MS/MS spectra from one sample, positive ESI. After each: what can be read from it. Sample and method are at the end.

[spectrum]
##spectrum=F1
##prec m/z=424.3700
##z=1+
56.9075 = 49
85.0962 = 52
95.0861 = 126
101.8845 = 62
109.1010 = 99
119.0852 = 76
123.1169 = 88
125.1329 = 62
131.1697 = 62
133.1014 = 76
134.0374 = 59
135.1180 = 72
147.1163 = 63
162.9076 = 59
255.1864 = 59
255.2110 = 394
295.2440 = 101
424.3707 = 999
Low-mass fragments fit 147.1163 C11H15+, 133.1014 C10H13+, 125.1329 C9H17+, 123.1169 C9H15+, 119.0852 C9H11+, 109.1010 C8H13+, 95.0861 C7H11+. Ranked ion formulas (unconfirmed): C28H46N3+ (score 0.10, explains 59%). RT 8.9 min.

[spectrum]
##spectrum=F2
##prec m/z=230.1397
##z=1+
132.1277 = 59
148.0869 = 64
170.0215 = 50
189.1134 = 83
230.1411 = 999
Tentative composition C12H16N5+. This scan alone may not settle the call. RT 9.0 min.
Annotated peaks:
  m/z 230.1411 C12H16N5+ precursor
  m/z 189.1134 C10H13N4+ (C2H3N lost)
  m/z 148.0869 C8H10N3+ (C4H6N2 lost)

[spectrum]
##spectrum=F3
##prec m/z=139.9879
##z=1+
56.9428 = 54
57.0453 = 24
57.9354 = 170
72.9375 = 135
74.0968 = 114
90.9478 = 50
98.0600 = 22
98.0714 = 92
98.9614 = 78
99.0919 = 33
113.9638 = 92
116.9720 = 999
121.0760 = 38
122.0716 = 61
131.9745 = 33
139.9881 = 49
Reads as nickel adduct ion (NiC4H6N2+). RT 9.0 min.

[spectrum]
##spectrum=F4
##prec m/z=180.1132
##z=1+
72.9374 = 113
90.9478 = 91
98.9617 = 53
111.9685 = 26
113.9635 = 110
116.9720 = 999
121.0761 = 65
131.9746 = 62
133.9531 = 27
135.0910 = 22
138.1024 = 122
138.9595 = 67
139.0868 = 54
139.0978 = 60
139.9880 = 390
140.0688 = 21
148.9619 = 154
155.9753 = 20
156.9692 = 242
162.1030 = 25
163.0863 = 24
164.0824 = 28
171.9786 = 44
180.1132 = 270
Tentative composition C9H14N3O+. Another ion of the same compound would help confirm this. Much of the strong signal is not assigned to this ion. RT 9.0 min.

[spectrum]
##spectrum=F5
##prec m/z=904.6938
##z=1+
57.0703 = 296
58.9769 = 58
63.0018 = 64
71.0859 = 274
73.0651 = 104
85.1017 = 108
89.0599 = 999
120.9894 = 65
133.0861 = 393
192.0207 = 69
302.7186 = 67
Ion C46H98NO15+, likely [M+NH4]+ of C46H94O15; structure open. Class: Organooxygen compounds. RT 9.0 min.
Annotated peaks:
  m/z 133.0861 C6H13O3+
  m/z 89.0599 C4H9O2+
  m/z 85.1017 C6H13+
  m/z 73.0651 C4H9O+
  m/z 71.0859 C5H11+
  m/z 57.0703 C4H9+
Structure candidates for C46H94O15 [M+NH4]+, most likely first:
  49% CCCCCCCCCCCCCCCCCCOCCOCCOCCOCCOCCOCCOCCOCCOCCOCCOCCOCCOCCOCCO
  51% other

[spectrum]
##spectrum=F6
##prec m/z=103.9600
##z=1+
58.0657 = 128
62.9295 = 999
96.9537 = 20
Reads as inorganic or metal-containing ion. RT 9.0 min.

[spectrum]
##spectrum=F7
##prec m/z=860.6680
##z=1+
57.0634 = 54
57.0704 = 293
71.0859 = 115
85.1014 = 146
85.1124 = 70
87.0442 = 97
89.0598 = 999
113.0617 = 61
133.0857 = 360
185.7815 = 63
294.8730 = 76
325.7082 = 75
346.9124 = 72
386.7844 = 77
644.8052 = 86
Tentatively CCCCCCCCCCCCCCCCCCOCCOCCOCCOCCOCCOCCOCCOCCOCCOCCOCCOCCOCCO or a related isomer (C44H90O14, [M+NH4]+). Class: Organooxygen compounds. RT 9.0 min.
Annotated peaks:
  m/z 133.0857 C6H13O3+
  m/z 89.0598 C4H9O2+
  m/z 87.0442 C4H7O2+
  m/z 85.1014 C6H13+
  m/z 71.0859 C5H11+
  m/z 57.0704 C4H9+
Structure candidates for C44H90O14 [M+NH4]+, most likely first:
  52% CCCCCCCCCCCCCCCCCCOCCOCCOCCOCCOCCOCCOCCOCCOCCOCCOCCOCCOCCO
  48% other

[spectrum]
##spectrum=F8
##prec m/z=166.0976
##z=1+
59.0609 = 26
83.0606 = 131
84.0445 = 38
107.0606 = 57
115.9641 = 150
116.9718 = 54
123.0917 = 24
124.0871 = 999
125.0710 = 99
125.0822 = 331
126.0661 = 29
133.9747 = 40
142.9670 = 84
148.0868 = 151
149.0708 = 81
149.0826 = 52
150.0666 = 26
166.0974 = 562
Ion C8H12N3O+, likely [M+H]+ of C8H11N3O; structure open. RT 9.1 min.
Annotated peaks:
  m/z 166.0974 C8H12N3O+ precursor
  m/z 149.0708 C8H9N2O+ (NH3 lost)
  m/z 148.0868 C8H10N3+ (H2O lost)
  m/z 125.0710 C6H9N2O+ (C2H3N lost)
  m/z 124.0871 C6H10N3+ (C2H2O lost)
  m/z 107.0606 C6H7N2+ (C2H5NO lost)
  m/z 83.0606 C4H7N2+ (C4H5NO lost)
Structure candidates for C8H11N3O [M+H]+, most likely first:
  9% N-(2,5-dimethylpyrimidin-4-yl)acetamide, CC(=O)Nc1nc(C)ncc1C (in silico)
  4% CC(=O)Nc1cnc(C)nc1C (in silico)
  4% CC(=O)Nc1nc(C)cnc1C (in silico)
  83% other

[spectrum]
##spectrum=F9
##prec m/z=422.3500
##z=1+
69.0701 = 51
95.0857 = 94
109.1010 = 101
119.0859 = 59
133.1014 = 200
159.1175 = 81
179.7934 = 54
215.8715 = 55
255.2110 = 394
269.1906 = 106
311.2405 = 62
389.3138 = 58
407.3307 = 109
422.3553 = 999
Tentative composition C30H45O+. What was isolated is the M+1 isotope of that ion. RT 9.1 min.

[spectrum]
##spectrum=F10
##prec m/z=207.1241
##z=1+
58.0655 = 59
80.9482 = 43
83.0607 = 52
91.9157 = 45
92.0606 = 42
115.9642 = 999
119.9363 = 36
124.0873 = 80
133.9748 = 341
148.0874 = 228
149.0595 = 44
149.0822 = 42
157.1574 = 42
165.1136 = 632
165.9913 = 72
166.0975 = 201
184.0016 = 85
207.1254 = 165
Ion formula C10H15N4O+; adduct and structure open. Much of the strong signal is not assigned to this ion. RT 9.1 min.

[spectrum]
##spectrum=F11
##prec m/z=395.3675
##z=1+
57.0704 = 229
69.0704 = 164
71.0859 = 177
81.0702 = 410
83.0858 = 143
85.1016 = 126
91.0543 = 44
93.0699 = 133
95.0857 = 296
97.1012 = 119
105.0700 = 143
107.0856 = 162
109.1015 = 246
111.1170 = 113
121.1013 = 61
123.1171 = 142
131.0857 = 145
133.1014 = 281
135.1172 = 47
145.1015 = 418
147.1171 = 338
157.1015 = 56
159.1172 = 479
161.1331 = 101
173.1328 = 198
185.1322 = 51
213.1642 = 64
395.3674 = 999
Ion C29H47+, likely [M+H-2H2O]+ of C29H50O2; structure open. Class: Steroids and steroid derivatives. RT 9.1 min.
Annotated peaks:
  m/z 395.3674 C29H47+ precursor
  m/z 213.1642 C16H21+
  m/z 185.1322 C14H17+
  m/z 173.1328 C13H17+
  m/z 161.1331 C12H17+
  m/z 159.1172 C12H15+
  m/z 157.1015 C12H13+
  m/z 147.1171 C11H15+
  m/z 145.1015 C11H13+
  m/z 135.1172 C10H15+
  m/z 133.1014 C10H13+
  m/z 131.0857 C10H11+
  m/z 123.1171 C9H15+
  m/z 121.1013 C9H13+
  m/z 111.1170 C8H15+
  m/z 109.1015 C8H13+
  m/z 107.0856 C8H11+
  m/z 105.0700 C8H9+
  m/z 97.1012 C7H13+
  m/z 95.0857 C7H11+
  m/z 93.0699 C7H9+
  m/z 91.0543 C7H7+
  m/z 85.1016 C6H13+
  m/z 83.0858 C6H11+
  m/z 81.0702 C6H9+
  m/z 71.0859 C5H11+
  m/z 69.0704 C5H9+
  m/z 57.0704 C4H9+

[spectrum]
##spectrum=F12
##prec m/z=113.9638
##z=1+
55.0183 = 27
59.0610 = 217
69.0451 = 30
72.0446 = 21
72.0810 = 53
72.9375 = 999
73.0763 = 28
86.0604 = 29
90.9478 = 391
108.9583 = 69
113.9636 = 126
Reads as iron adduct ion (FeC2H4NO+). RT 9.1 min.

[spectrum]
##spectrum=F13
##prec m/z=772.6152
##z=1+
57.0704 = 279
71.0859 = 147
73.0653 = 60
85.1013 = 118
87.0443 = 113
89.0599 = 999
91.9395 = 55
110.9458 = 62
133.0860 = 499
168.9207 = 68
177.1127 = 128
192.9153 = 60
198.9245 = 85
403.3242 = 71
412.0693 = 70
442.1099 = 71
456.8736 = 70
Tentatively CCCCCCCCCCCCCCCCCCOCCOCCOCCOCCOCCOCCOCCOCCOCCOCCOCCO or a related isomer (C40H82O12, [M+NH4]+). Class: Organooxygen compounds. RT 9.1 min.
Annotated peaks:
  m/z 177.1127 C8H17O4+
  m/z 133.0860 C6H13O3+
  m/z 89.0599 C4H9O2+
  m/z 87.0443 C4H7O2+
  m/z 85.1013 C6H13+
  m/z 73.0653 C4H9O+
  m/z 71.0859 C5H11+
  m/z 57.0704 C4H9+
Structure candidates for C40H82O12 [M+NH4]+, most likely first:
  56% CCCCCCCCCCCCCCCCCCOCCOCCOCCOCCOCCOCCOCCOCCOCCOCCOCCO
  44% other

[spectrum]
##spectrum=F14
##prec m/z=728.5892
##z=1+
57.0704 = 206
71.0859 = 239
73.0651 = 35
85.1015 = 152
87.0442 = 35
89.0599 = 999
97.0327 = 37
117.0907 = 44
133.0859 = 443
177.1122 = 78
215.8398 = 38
Tentatively CCCCCCCCCCCCCCCCCCOCCOCCOCCOCCOCCOCCOCCOCCOCCOCCO or a related isomer (C38H78O11, [M+NH4]+). Class: Organooxygen compounds. RT 9.1 min.
Annotated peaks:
  m/z 117.0907 C6H13O2+
  m/z 85.1015 C6H13+
  m/z 71.0859 C5H11+
  m/z 57.0704 C4H9+
Structure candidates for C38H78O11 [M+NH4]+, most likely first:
  69% CCCCCCCCCCCCCCCCCCOCCOCCOCCOCCOCCOCCOCCOCCOCCOCCO
  31% other

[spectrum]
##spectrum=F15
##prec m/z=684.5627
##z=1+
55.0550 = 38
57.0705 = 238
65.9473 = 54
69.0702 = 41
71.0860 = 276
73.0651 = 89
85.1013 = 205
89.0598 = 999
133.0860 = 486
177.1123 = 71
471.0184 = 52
Tentatively CCCCCCCCCCCCCCCCCCOCCOCCOCCOCCOCCOCCOCCOCCOCCO or a related isomer (C36H74O10, [M+NH4]+). Class: Organooxygen compounds. RT 9.1 min.
Annotated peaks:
  m/z 85.1013 C6H13+
  m/z 73.0651 C4H9O+
  m/z 71.0860 C5H11+
  m/z 69.0702 C5H9+
  m/z 57.0705 C4H9+
Structure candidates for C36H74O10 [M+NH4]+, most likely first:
  53% CCCCCCCCCCCCCCCCCCOCCOCCOCCOCCOCCOCCOCCOCCOCCO
  47% other

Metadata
Source: Homo sapiens
Acquired on: Q Exactive
This injection: time: 12:00 h; extract: 80% methanol; material: saliva
Study: SEED - Saliva Dataset
Repository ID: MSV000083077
